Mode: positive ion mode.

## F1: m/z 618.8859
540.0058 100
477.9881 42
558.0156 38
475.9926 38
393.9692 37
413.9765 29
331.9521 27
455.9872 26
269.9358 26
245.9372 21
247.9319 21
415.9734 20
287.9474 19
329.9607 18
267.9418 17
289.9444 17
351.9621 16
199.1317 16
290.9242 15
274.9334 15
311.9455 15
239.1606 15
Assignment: Likely inorganic or metal-containing ion. Elutes at 263 s.

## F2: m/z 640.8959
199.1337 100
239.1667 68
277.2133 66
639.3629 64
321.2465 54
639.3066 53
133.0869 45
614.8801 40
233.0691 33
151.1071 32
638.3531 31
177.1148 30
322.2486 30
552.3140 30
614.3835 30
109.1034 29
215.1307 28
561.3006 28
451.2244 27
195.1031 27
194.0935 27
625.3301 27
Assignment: Small ions: 151.1071 C5H15N2O3+. Elutes at 264 s.

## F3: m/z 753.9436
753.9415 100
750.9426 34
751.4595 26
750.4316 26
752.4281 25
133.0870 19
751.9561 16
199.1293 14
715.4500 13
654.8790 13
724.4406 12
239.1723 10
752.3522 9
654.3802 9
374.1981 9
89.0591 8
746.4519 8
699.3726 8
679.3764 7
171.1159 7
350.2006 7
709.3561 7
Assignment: Small ions: 171.1159 C13H15+, 89.0591 C4H9O2+. Elutes at 268 s.

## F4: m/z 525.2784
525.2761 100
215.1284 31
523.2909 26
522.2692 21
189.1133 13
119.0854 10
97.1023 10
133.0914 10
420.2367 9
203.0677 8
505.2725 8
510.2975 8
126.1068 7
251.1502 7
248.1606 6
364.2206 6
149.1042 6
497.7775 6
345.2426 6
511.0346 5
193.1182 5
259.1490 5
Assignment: Mass differences fit HF to 505.2725. Small ions: 119.0854 C9H11+. Elutes at 271 s.

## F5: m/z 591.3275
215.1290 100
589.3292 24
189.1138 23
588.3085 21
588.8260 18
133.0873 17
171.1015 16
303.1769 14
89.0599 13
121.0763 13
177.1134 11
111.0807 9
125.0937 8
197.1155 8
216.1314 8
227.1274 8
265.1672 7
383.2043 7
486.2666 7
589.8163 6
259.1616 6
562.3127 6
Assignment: Small ions: 171.1015 C9H15O3+, 121.0763 C7H9N2+, 111.0807 C7H11O+, 89.0599 C4H9O2+. Elutes at 274 s.

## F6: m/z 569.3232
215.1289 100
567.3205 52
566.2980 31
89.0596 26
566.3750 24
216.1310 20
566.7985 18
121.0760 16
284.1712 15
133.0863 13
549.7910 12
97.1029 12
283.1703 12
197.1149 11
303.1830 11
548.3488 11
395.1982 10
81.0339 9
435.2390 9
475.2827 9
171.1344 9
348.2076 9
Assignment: Small ions: 121.0760 C7H9N2+, 89.0596 C4H9O2+, 81.0339 C5H5O+. Elutes at 275 s.

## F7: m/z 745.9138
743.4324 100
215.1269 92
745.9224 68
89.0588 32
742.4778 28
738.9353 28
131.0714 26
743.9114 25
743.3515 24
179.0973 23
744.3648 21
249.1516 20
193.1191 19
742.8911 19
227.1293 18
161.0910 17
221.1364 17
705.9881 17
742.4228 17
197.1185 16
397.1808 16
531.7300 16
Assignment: Small ions: 161.0910 C6H13N2O3+, 89.0588 C4H9O2+. Elutes at 280 s.

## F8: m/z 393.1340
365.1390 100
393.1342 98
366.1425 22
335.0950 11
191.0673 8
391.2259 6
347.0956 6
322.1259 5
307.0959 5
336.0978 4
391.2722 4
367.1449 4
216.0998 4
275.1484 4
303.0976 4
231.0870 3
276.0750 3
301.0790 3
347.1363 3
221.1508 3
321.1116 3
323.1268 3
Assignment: Best ion formula, uncertain: C23H21O6+. Likely class: Isoflavonoids. Elutes at 295 s.
Annotated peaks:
  307.0959 C19H15O4+ loss of C4H6O2
  365.1390 C22H21O5+ loss of CO
  393.1342 precursor
Candidates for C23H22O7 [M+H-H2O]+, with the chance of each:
  Tephrosin, COc1cc2c(cc1OC)C1(O)C(=O)c3ccc4c(c3OC1CO2)C=CC(C)(C)O4 (10%)
  Sarcolobine, COc1cc2c(cc1OC)C1(O)C(=O)c3ccc4c(c3OC1CO2)C1C(O4)C1(C)C (9%)
  COc1cc2c(cc1OC)C1(O)C(=O)c3ccc4oc(C(C)C)cc4c3OC1CO2 (5%)
  [IIN-based: Match], C=C(C)C1Cc2c(ccc3c2OC2COc4cc(OC)c(OC)cc4C2(O)C3=O)O1 (5%)
  COc1cc2c(cc1OC)C1(O)C(=O)c3ccc4c(c3OC1CO2)C(C)(C)C=CO4 (3%)
  not listed (68%)
